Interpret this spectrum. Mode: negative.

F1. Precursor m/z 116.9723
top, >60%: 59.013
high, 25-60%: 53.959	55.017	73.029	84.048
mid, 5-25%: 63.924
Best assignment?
Formula: undetermined. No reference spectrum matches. It comes off at 1160 s. CE 35.

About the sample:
Source: Vibrio cholerae
Instrument: Thermo Fusion Orbitrap
Material: bacterial cells
Method: hilic neg
Strain: N16961 background
Sample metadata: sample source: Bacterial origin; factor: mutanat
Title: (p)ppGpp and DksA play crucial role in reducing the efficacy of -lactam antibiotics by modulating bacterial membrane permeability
